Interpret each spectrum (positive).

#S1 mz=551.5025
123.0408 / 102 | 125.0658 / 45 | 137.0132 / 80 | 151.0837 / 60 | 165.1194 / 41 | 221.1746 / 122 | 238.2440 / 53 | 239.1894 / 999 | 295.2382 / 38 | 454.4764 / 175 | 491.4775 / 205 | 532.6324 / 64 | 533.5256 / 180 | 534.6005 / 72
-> Ion formula C35H67O4+; adduct and structure open. This scan alone may not settle the call. tR 3000 s.

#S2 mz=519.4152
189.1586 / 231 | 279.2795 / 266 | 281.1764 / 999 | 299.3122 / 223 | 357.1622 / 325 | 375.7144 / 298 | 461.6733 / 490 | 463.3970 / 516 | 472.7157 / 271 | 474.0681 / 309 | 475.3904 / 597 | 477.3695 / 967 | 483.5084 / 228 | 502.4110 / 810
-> Mass differences fit C3H6 to 477.3695. Formula candidates: C31H55N2O4+ 0.18. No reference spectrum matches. tR 3024 s.

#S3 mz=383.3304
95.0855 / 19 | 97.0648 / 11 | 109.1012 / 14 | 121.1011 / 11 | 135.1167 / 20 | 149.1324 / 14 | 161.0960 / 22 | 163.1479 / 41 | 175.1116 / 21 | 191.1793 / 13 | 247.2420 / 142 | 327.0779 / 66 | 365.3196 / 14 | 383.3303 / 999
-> [M+H]+ of C27H42O; best candidate, uncertain: CC(C)CCCC(C)C1CCC2C3=CC=C4CC(=O)CCC4(C)C3CCC21C. tR 3025 s.
Chance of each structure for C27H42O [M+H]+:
  62% CC(C)CCCC(C)C1CCC2C3=CC=C4CC(=O)CCC4(C)C3CCC21C
  10% 3,5-cholestadien-7-one, CC(C)CCCC(C)C1CCC2C3C(=O)C=C4C=CCCC4(C)C3CCC12C
  28% none of these
Assigned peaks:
  95.0855: C7H11+
  97.0648: C6H9O+
  109.1012: C8H13+
  121.1011: C9H13+
  135.1167: C10H15+
  149.1324: C11H17+
  161.0960: C11H13O+
  163.1479: C12H19+
  175.1116: C12H15O+
  191.1793: C14H23+ (loss of C13H20O)
  247.2420: C18H31+ (loss of C9H12O)
  365.3196: C27H41+ (loss of H2O)
  383.3303: C27H43O+ precursor

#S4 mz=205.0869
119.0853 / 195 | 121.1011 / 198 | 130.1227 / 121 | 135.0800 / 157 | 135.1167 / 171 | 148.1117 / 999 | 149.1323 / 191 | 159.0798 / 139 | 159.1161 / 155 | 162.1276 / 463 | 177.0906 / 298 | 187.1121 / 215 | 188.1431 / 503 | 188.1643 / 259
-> Small ions: 130.1227 C7H16NO+, 119.0853 C9H11+. Formula: undetermined. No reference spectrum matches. tR 3034 s.

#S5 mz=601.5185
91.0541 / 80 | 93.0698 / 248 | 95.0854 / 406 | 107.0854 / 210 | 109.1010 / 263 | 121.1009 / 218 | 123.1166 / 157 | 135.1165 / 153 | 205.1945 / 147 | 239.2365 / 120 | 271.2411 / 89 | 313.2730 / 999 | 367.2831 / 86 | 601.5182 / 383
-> Ion formula probably C39H69O4+. tR 3037 s.
Assigned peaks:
  91.0541: C7H7+
  93.0698: C7H9+
  95.0854: C7H11+
  107.0854: C8H11+
  109.1010: C8H13+
  121.1009: C9H13+
  123.1166: C9H15+
  135.1165: C10H15+
  205.1945: C15H25+
  239.2365: C16H31O+
  271.2411: C20H31+
  313.2730: C19H37O3+
  367.2831: C22H39O4+
  601.5182: C39H69O4+ precursor

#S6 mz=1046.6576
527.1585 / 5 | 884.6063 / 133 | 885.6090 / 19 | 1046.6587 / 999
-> Tentatively iGb3Cer d18:1/16:0, CCCCCCCCCCCCCC=CC(O)C(COC1OC(CO)C(OC2OC(CO)C(O)C(OC3OC(CO)C(O)C(O)C3O)C2O)C(O)C1O)NC(=O)CCCCCCCCCCCCCCC or a related isomer (C52H97NO18, [M+Na]+). tR 3039 s.
Chance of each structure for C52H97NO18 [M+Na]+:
  11% CCCCCCCCCCCCCC=CC(O)C(COC1OC(CO)C(OC2OC(CO)C(OC3OC(CO)C(O)C(O)C3O)C(O)C2O)C(O)C1O)NC(=O)CCCCCCCCCCCCCCC
  7% iGb3Cer d18:1/16:0, CCCCCCCCCCCCCC=CC(O)C(COC1OC(CO)C(OC2OC(CO)C(O)C(OC3OC(CO)C(O)C(O)C3O)C2O)C(O)C1O)NC(=O)CCCCCCCCCCCCCCC
  82% none of these
Assigned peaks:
  884.6063: C46H87NNaO13+ (loss of C6H10O5)
  1046.6587: C52H97NNaO18+ precursor

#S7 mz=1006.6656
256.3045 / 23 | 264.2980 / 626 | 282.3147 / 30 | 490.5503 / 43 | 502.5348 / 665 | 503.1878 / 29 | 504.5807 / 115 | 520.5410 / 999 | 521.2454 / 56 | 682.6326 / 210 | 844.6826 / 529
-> Ion formula C52H96NO17+; adduct and structure open. This scan alone may not settle the call. Some main peaks are unassigned, so the spectrum may be mixed. tR 3041 s.

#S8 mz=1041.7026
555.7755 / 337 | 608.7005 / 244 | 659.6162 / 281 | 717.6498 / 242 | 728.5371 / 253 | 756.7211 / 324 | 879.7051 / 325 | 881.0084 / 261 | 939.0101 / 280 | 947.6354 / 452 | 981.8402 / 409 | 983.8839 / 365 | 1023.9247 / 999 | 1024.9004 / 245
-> Ion formula probably C52H101N2O18+. This ion alone may not settle the call. tR 3043 s.

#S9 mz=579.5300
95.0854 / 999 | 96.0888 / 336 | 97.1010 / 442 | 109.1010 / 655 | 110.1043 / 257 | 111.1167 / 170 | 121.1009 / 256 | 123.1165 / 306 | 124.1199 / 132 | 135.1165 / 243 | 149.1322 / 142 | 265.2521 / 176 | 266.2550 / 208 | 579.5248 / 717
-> Small ions: 149.1322 C11H17+, 135.1165 C10H15+, 123.1165 C9H15+, 121.1009 C9H13+, 111.1167 C8H15+, 109.1010 C8H13+, 97.1010 C7H13+, 95.0854 C7H11+. Formula: undetermined. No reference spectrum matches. tR 3043 s.

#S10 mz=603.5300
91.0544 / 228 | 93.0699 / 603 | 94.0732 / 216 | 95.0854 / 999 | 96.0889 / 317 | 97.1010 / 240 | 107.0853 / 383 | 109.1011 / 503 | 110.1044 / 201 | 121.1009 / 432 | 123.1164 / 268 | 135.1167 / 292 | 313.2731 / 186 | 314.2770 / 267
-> Small ions: 135.1167 C10H15+, 123.1164 C9H15+, 121.1009 C9H13+, 109.1011 C8H13+, 107.0853 C8H11+, 97.1010 C7H13+, 95.0854 C7H11+, 93.0699 C7H9+, 91.0544 C7H7+. Commonly read as 91.0544 (benzyl or tropylium), though other structures fit. Formula candidates: C34H71N2O6+ 0.29. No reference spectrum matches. tR 3049 s.

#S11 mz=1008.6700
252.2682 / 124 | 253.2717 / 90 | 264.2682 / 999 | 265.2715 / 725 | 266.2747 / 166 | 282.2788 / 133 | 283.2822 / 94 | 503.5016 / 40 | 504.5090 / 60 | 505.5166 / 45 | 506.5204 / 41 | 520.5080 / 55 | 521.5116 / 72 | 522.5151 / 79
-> Ion formula probably C52H96NO17+. What was isolated is the M+2 isotope of that ion. tR 3050 s.

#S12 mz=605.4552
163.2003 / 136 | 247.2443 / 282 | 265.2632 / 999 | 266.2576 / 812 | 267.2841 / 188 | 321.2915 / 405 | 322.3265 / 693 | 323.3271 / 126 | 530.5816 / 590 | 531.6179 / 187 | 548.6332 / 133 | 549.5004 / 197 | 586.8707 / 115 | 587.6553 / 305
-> Ion formula probably C40H61O4+. tR 3060 s.

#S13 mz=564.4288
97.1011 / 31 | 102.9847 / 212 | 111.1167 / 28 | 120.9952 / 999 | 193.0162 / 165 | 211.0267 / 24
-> Likely formula C30H58O6S ([M+NH4]+, ion C30H62NO6S+). tR 3060 s.
Chance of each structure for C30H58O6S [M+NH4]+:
  46% Propanoic acid, 3,3'-sulfonylbis-, didodecyl ester, CCCCCCCCCCCCOC(=O)CCS(=O)(=O)CCC(=O)OCCCCCCCCCCCC
  54% none of these
Assigned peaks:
  102.9847: C3H3O2S+
  120.9952: C3H5O3S+
  193.0162: C6H9O5S+

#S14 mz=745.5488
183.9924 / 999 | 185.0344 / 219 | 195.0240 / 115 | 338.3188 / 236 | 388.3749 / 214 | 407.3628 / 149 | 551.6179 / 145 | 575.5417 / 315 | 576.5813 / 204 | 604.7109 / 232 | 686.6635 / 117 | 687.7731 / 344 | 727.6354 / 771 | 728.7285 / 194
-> A weak lead: PC 32:3, C40H74NO8P, [M+NH4]+. tR 3063 s.

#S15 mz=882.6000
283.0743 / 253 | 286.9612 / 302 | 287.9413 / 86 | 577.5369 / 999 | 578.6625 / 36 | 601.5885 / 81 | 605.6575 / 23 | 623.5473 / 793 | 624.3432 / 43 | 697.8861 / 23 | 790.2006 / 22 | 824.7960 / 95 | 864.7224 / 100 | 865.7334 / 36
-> Ion formula probably C52H85NO8P+. tR 3068 s.
Assigned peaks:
  283.0743: C20H11O2+
  601.5885: C41H77O2+
  624.3432: C36H51NO6P+

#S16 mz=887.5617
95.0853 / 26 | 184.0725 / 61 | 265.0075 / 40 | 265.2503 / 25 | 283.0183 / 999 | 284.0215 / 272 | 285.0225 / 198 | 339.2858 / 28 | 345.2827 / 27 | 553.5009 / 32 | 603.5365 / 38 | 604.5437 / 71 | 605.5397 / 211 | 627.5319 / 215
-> Likely formula C45H85O13P ([M+Na]+, ion C45H85NaO13P+). This scan alone may not settle the call. tR 3074 s.
Assigned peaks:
  265.0075: C6H11NaO8P+
  283.0183: C6H13NaO9P+

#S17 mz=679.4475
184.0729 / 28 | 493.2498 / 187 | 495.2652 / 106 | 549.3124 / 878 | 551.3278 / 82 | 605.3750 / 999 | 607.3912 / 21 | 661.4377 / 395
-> Mass differences fit H2O to 661.4377. Formula candidates: C42H64O5P+ 0.45; C32H63N4O11+ 0.18. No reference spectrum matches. tR 3083 s.

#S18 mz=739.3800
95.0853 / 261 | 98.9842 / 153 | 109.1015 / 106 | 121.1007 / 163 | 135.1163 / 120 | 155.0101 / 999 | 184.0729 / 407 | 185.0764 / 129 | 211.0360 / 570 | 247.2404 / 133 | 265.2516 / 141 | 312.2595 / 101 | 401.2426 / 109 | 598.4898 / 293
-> Small ions: 135.1163 C10H15+, 121.1007 C9H13+, 109.1015 C8H13+, 95.0853 C7H11+. Formula: undetermined. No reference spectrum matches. tR 3088 s.

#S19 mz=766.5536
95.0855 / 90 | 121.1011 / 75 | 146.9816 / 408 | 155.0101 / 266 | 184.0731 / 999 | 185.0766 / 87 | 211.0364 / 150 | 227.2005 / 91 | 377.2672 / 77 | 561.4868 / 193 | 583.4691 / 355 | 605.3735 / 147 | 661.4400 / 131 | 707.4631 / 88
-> Ion formula probably C40H81NO10P+. This scan alone may not settle the call. tR 3089 s.
Assigned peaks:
  95.0855: C7H11+
  121.1011: C9H13+
  155.0101: C3H8O5P+
  184.0731: C5H15NO4P+
  211.0364: C6H12O6P+
  227.2005: C14H27O2+
  377.2672: C23H37O4+

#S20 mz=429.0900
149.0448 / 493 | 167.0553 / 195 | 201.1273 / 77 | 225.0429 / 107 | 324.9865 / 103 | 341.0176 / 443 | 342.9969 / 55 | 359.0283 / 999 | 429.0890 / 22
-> Reads as siloxane background ion. tR 3090 s.

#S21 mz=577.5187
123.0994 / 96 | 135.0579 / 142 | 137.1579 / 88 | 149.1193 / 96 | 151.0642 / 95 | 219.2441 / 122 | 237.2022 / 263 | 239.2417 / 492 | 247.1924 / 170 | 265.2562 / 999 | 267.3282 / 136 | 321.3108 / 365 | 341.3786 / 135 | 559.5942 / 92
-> Ion formula probably C37H69O4+. tR 3093 s.

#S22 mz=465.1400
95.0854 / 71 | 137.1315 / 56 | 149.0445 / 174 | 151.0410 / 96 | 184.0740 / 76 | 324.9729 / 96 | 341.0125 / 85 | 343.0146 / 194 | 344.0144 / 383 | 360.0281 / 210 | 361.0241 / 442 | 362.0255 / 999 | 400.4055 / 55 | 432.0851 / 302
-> Small ions: 95.0854 C7H11+. Formula: undetermined. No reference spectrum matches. tR 3093 s.

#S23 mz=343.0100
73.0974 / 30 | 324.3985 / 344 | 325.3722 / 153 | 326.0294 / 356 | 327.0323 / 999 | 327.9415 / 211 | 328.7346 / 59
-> Reads as inorganic or metal-containing ion. This scan alone may not settle the call. tR 3097 s.

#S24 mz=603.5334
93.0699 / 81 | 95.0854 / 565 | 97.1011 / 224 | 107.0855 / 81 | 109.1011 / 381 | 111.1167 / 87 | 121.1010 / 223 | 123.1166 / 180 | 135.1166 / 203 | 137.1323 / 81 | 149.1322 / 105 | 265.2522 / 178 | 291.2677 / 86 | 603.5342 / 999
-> Likely formula C39H72O5 ([M+H-H2O]+, ion C39H71O4+). tR 3108 s.
Assigned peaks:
  93.0699: C7H9+
  95.0854: C7H11+
  97.1011: C7H13+
  107.0855: C8H11+
  109.1011: C8H13+
  111.1167: C8H15+
  121.1010: C9H13+
  123.1166: C9H15+
  135.1166: C10H15+
  137.1323: C10H17+
  149.1322: C11H17+
  265.2522: C18H33O+
  291.2677: C20H35O+
  603.5342: C39H71O4+ precursor

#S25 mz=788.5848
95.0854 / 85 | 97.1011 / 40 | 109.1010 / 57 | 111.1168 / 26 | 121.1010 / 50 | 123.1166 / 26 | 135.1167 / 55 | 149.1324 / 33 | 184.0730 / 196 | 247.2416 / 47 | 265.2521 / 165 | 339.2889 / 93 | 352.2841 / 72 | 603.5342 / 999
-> Small ions: 135.1167 C10H15+, 109.1010 C8H13+, 95.0854 C7H11+. Formula: undetermined. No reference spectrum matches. tR 3113 s.

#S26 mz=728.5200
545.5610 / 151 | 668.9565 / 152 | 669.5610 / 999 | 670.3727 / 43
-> Ion formula C38H76NNaO8P+; adduct and structure open. This scan alone may not settle the call. Some main peaks are unassigned, so the spectrum may be mixed. tR 3121 s.

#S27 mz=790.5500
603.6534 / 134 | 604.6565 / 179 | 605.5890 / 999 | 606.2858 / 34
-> Ion formula probably C42H79NO10P+. What was isolated is the M+2 isotope of that ion. tR 3131 s.

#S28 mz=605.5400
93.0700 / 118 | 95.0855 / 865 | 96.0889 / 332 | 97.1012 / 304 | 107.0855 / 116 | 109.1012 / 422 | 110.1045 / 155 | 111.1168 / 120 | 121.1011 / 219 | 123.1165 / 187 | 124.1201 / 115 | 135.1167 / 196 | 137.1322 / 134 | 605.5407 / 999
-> Small ions: 137.1322 C10H17+, 135.1167 C10H15+, 123.1165 C9H15+, 121.1011 C9H13+, 111.1168 C8H15+, 109.1012 C8H13+, 107.0855 C8H11+, 97.1012 C7H13+, 95.0855 C7H11+, 93.0700 C7H9+. Formula: undetermined. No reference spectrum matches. tR 3140 s.

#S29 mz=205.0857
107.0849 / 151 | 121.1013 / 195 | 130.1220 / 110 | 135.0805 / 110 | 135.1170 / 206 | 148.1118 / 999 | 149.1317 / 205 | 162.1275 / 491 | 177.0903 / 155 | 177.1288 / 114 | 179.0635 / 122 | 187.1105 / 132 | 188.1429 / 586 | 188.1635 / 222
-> Ion formula probably C12H13O3+. The call may need more than this one scan. tR 3144 s.

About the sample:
Sample origin: Homo sapiens
MS platform: LTQ Orbitrap Velos
Sample: method: lipidomics, positive mode, LTQ Orbitrap Velos, HSS T3 column; treatment: icMERS-CoV infection; time: 0 h; material: primary human airway epithelial cells; extract: MPLEx chloroform/methanol, organic phase
Dataset: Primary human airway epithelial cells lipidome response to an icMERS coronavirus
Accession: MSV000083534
